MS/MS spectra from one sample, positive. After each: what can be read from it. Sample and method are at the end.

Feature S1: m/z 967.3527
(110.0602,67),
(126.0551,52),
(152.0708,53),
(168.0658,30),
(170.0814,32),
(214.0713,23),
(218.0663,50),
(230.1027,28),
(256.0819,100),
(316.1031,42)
Low-mass fragments fit 170.0814 C8H12NO3+, 168.0658 C8H10NO3+, 152.0708 C8H10NO2+, 126.0551 C6H8NO2+, 110.0602 C6H8NO+. tR 1.9 min.

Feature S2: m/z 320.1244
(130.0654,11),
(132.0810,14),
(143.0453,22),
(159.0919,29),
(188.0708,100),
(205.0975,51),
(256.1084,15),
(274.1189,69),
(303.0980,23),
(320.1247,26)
Tentatively aspartyltryptophan, NC(CC(=O)O)C(=O)NC(Cc1c[nH]c2ccccc12)C(=O)O or a related isomer (C15H17N3O5, [M+H]+). Likely class: Carboxylic acids and derivatives. (p = 0.53). tR 1.9 min.
Fragment ions: m/z 320.1247 C15H18N3O5+ (precursor); m/z 303.0980 C15H15N2O5+ (loss of NH3); m/z 274.1189 C14H16N3O3+ (loss of CH2O2); m/z 256.1084 C14H14N3O2+ (loss of CH2O2 + H2O); m/z 205.0975 C11H13N2O2+; m/z 188.0708 C11H10NO2+; m/z 159.0919 C10H11N2+; m/z 143.0453 C5H7N2O3+; m/z 132.0810 C9H10N+; m/z 130.0654 C9H8N+
Structure candidates for C15H17N3O5 [M+H]+, most likely first: aspartyltryptophan, NC(CC(=O)O)C(=O)NC(Cc1c[nH]c2ccccc12)C(=O)O 53%; NC(CC(=O)NC(Cc1c[nH]c2ccccc12)C(=O)O)C(=O)O 4%; none of these 43%

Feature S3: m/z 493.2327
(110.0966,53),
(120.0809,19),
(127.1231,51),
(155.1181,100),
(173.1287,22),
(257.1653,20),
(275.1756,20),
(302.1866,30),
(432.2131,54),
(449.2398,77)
Low-mass fragments fit 173.1287 C8H17N2O2+, 155.1181 C8H15N2O+, 127.1231 C7H15N2+, 120.0809 C8H10N+, 110.0966 C7H12N+. tR 1.9 min.

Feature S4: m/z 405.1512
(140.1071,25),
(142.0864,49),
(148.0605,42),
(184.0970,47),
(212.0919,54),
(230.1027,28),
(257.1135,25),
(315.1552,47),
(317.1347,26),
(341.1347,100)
Best ion formula, uncertain: C16H25N2O10+. (p = 0.68). tR 1.9 min.
Fragment ions: m/z 341.1347 C15H21N2O7+ (loss of CH2O2 + H2O); m/z 317.1347 C13H21N2O7+ (loss of C3H4O3); m/z 315.1552 C14H23N2O6+ (loss of C2H2O4); m/z 257.1135 C11H17N2O5+; m/z 230.1027 C10H16NO5+; m/z 212.0919 C10H14NO4+; m/z 184.0970 C9H14NO3+; m/z 148.0605 C5H10NO4+; m/z 142.0864 C7H12NO2+; m/z 140.1071 C8H14NO+

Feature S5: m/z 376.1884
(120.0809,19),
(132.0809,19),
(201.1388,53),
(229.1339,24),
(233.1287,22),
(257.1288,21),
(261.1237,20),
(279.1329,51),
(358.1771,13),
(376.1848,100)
Neutral losses: H2O to 358.1771. Low-mass fragments fit 132.0809 C9H10N+, 120.0809 C8H10N+. tR 1.9 min.

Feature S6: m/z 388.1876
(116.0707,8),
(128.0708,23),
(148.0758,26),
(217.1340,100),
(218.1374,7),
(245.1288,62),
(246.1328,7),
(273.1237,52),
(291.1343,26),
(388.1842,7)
Best ion formula, uncertain: C20H26N3O5+. (p = 0.79). tR 2.0 min.
Fragment ions: m/z 388.1842 C20H26N3O5+ (precursor); m/z 291.1343 C15H19N2O4+ (loss of C5H7NO); m/z 273.1237 C15H17N2O3+; m/z 245.1288 C14H17N2O2+; m/z 217.1340 C13H17N2O+; m/z 148.0758 C9H10NO+; m/z 128.0708 C6H10NO2+; m/z 116.0707 C5H10NO2+

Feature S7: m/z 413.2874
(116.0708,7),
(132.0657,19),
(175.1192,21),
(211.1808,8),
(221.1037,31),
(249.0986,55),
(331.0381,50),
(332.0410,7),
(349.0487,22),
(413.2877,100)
Composition C19H37N6O4+; not identified further. A better scan would help confirm this. tR 2.0 min.

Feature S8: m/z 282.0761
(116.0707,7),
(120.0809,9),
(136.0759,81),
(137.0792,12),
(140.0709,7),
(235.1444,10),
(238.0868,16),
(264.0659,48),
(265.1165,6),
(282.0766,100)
Neutral losses: H2O to 264.0659, CO2 to 238.0868. Ranked ion formulas (unconfirmed): C16H12NO4+ (score 0.96, explains 55%). Top candidate: [M+H]+ of C16H11NO4. If C16H12NO4+: fragments: 264.0659 C16H10NO3+, 238.0868 C15H12NO2+. tR 2.0 min.

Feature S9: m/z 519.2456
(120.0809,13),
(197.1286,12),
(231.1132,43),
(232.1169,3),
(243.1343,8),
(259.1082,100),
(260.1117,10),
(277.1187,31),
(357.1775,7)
Best ion formula, uncertain: C25H35N4O8+. (p = 0.81). tR 2.0 min.
Fragment ions: m/z 357.1775 C15H25N4O6+; m/z 277.1187 C14H17N2O4+; m/z 259.1082 C14H15N2O3+; m/z 243.1343 C11H19N2O4+; m/z 231.1132 C13H15N2O2+; m/z 197.1286 C10H17N2O2+; m/z 120.0809 C8H10N+

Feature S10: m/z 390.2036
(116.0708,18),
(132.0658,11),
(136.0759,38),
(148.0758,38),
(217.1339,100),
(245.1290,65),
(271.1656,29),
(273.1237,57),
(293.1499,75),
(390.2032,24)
Likely formula C20H27N3O5 ([M+H]+, ion C20H28N3O5+). (p = 0.81). tR 2.1 min.
Fragment ions: m/z 390.2032 C20H28N3O5+ (precursor); m/z 293.1499 C15H21N2O4+ (loss of C5H7NO); m/z 273.1237 C15H17N2O3+; m/z 271.1656 C13H23N2O4+; m/z 245.1290 C14H17N2O2+; m/z 217.1339 C13H17N2O+; m/z 148.0758 C9H10NO+; m/z 136.0759 C8H10NO+; m/z 132.0658 C5H10NO3+; m/z 116.0708 C5H10NO2+

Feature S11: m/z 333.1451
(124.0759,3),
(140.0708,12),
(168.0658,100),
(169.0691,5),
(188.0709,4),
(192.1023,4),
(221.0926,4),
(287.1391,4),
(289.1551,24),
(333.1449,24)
Likely formula C17H20N2O5 ([M+H]+, ion C17H21N2O5+). Likely class: Carboxylic acids and derivatives. (p = 0.85). tR 2.1 min.
Fragment ions: m/z 333.1449 C17H21N2O5+ (precursor); m/z 289.1551 C16H21N2O3+ (loss of CO2); m/z 221.0926 C11H13N2O3+; m/z 192.1023 C11H14NO2+; m/z 188.0709 C11H10NO2+; m/z 168.0658 C8H10NO3+; m/z 140.0708 C7H10NO2+

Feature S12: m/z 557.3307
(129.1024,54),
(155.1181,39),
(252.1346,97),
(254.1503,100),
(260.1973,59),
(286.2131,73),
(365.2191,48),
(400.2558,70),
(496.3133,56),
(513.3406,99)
Best ion formula, uncertain: C25H45N6O8+. (p = 0.65). tR 2.2 min.
Fragment ions: m/z 513.3406 C24H45N6O6+ (loss of CO2); m/z 496.3133 C24H42N5O6+ (loss of CH3NO2); m/z 400.2558 C18H34N5O5+; m/z 365.2191 C18H29N4O4+; m/z 286.2131 C14H28N3O3+; m/z 260.1973 C12H26N3O3+; m/z 254.1503 C12H20N3O3+; m/z 252.1346 C12H18N3O3+; m/z 155.1181 C8H15N2O+; m/z 129.1024 C6H13N2O+

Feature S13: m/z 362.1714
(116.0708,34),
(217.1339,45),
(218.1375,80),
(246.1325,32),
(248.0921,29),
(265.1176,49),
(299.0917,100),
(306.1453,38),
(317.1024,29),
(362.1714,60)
Likely formula C18H23N3O5 ([M+H]+, ion C18H24N3O5+). A better scan would help confirm this. (p = 0.83). tR 2.2 min.
Fragment ions: m/z 362.1714 C18H24N3O5+ (precursor); m/z 306.1453 C15H20N3O4+ (loss of C3H4O); m/z 265.1176 C13H17N2O4+ (loss of C5H7NO); m/z 248.0921 C13H14NO4+; m/z 217.1339 C13H17N2O+; m/z 116.0708 C5H10NO2+

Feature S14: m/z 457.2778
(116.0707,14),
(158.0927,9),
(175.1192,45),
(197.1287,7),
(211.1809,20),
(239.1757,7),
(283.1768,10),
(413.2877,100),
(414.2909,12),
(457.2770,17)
Neutral losses: CO2 to 413.2877. Low-mass fragments fit 158.0927 C6H12N3O2+, 116.0707 C5H10NO2+. tR 2.2 min.

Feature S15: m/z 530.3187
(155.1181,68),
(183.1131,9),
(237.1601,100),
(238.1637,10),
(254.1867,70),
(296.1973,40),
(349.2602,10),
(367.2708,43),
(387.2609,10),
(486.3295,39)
Neutral losses: CO2 to 486.3295. Low-mass fragments fit 155.1181 C8H15N2O+. Ranked ion formulas (unconfirmed): C24H44N5O8+ (score 0.16, explains 94%). tR 2.2 min.

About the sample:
Organism or sample type: Chitinophaga sp. OK723
Mass spectrometer: Q Exactive
Study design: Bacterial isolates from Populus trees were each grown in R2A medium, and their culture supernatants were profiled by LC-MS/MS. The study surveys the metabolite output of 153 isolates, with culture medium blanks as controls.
Run details: material: culture supernatant; medium: R2A; extract: methanol-water (1:1); method: C18 reverse phase, positive mode, Q Exactive; strain: Chitinophaga sp. OK723
Data set: Populus trees 153 microbial isolates
Keywords: Populus tree, Plant-microbiome
